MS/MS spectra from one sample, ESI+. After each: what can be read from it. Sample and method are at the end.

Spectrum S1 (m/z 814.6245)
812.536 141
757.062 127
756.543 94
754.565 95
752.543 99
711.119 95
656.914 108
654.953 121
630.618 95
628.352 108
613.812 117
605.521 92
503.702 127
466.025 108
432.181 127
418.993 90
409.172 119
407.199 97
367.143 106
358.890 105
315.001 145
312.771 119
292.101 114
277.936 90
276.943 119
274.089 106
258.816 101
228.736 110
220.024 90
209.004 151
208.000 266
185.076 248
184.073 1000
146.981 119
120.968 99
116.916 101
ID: Ion formula probably C46H89NO8P+. A better scan would help confirm this. Elutes at 6.5 min.

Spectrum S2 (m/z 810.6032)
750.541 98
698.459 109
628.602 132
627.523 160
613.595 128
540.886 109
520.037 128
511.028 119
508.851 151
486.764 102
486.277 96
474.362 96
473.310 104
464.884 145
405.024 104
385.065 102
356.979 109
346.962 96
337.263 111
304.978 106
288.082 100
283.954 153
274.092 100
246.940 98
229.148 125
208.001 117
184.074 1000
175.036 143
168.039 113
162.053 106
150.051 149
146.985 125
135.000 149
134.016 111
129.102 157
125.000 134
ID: Probably PC 38:4, C46H84NO8P, as [M+H]+. Elutes at 6.6 min.
Fragment ions: 750.541 C43H77NO7P+ (C3H8O lost); 628.602 C42H78NO2+ (C4H7O6P lost); 613.595 C42H77O2+ (C4H8NO6P lost); 337.263 C20H35NO3+•; 175.036 C3H12O6P+; 125.000 C2H6O4P+

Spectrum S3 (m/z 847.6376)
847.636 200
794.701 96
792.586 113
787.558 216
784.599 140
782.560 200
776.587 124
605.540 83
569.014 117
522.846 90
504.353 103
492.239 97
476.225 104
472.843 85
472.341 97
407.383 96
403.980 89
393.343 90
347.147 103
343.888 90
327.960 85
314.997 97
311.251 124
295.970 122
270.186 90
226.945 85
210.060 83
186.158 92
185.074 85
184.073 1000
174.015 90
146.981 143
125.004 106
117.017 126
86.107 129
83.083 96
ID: Tentatively the lipid PC O-42:7 (C50H88NO7P, [M+H]+). What was isolated is the M+1 isotope of that ion. Elutes at 8.4 min.

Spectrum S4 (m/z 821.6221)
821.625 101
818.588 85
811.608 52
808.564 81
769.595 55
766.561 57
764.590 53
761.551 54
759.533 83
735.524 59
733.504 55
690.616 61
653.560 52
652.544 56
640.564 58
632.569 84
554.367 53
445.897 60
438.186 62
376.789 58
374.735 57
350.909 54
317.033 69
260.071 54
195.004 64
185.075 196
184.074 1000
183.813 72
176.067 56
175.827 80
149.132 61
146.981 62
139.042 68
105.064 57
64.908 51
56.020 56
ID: Tentatively the lipid PC O-40:6 (C48H86NO7P, [M+H]+). What was isolated is the M+1 isotope of that ion. Elutes at 8.4 min.

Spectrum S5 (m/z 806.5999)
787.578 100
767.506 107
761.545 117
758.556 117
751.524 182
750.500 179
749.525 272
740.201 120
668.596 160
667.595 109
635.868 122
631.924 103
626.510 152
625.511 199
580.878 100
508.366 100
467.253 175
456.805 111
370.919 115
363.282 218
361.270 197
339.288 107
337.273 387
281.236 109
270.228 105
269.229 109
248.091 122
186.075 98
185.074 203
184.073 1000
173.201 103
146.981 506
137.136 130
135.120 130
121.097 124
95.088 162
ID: Mass differences fit C2H7N to 761.545. Formula: undetermined. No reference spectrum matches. Elutes at 8.5 min.

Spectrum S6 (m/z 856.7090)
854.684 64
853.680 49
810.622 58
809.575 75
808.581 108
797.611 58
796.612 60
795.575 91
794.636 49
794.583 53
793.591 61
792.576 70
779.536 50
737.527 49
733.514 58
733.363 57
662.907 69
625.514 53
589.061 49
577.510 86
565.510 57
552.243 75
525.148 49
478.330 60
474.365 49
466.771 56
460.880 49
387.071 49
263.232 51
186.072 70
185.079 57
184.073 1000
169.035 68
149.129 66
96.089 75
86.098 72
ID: Tentatively the lipid PC O-42:2 (C50H98NO7P, [M+H]+). A better scan would help confirm this. Elutes at 8.8 min.
Fragment ions: 625.514 C34H74O7P+; 478.330 C24H49NO6P+

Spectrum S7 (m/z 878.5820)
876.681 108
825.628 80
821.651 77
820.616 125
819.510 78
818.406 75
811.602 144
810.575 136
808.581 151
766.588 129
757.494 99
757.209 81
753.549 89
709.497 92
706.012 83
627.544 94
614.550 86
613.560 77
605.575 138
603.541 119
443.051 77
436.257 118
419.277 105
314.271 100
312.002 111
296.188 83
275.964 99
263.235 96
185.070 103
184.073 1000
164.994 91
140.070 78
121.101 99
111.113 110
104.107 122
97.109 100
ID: Formula: undetermined. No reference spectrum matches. Elutes at 8.9 min.

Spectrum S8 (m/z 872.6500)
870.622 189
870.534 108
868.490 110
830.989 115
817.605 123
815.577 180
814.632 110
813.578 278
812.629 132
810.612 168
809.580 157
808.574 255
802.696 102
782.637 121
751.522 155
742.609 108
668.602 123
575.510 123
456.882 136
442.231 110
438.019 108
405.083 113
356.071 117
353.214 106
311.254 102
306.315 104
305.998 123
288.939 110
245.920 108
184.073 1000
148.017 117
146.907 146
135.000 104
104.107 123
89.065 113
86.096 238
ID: Mass differences fit C3H9N to 813.578, C2H4O2 to 812.629. Formula: undetermined. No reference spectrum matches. Elutes at 8.9 min.

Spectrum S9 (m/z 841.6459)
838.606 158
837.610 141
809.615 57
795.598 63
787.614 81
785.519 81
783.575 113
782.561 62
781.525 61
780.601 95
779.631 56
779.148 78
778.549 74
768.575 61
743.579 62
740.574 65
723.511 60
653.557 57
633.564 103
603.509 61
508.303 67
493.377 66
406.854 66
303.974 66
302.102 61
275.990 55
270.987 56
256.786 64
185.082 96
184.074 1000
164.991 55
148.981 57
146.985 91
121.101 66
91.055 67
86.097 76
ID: Formula: undetermined. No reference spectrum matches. Elutes at 9.0 min.

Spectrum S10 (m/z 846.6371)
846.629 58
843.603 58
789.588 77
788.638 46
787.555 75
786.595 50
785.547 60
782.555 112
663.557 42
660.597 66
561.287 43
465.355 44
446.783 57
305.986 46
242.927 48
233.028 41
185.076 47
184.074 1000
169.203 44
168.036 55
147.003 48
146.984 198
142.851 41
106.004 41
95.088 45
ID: Ion formula probably C50H89NO7P+. Elutes at 9.2 min.

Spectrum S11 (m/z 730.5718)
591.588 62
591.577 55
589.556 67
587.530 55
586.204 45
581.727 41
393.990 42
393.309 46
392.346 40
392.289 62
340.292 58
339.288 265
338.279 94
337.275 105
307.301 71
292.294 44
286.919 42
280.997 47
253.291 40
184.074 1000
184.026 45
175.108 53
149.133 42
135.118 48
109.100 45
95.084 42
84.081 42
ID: Ion formula probably C41H81NO7P+. Elutes at 9.5 min.
Fragment ions: 589.556 C39H73O3+ (C2H8NO4P lost); 339.288 C21H39O3+; 337.275 C21H37O3+; 307.301 C21H39O+; 149.133 C11H17+; 109.100 C8H13+; 95.084 C7H11+; 84.081 C5H10N+

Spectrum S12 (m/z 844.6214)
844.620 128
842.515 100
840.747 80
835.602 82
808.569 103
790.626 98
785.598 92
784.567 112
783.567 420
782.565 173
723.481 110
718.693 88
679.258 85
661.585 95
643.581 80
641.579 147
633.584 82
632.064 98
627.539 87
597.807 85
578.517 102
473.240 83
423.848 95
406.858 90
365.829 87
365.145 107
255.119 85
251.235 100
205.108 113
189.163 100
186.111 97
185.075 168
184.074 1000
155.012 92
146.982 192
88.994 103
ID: Ion formula probably C48H88NNaO7P+. Another ion of the same compound would help confirm this. Elutes at 9.8 min.
Fragment ions: 844.620 precursor; 783.567 C46H81NaO6P+ (C2H7NO lost); 578.517 C36H68NO4+; 473.240 C25H39NaO5P+; 189.163 C14H21+; 186.111 C7H17NNaO3+

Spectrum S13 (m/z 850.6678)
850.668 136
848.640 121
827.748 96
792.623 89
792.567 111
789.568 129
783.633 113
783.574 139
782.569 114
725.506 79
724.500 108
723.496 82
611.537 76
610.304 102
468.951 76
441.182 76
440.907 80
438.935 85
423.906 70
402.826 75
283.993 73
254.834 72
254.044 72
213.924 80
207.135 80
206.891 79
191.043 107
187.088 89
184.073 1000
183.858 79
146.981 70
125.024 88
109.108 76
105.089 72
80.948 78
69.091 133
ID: Probably PC O-42:5, C50H92NO7P, as [M+H]+. Elutes at 10.2 min.

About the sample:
MS platform: maXis
Run details: method: C18 reversed-phase, positive ESI, maXis qTOF; run type: blank
Project: Cross Sectional CF Sputum Samples
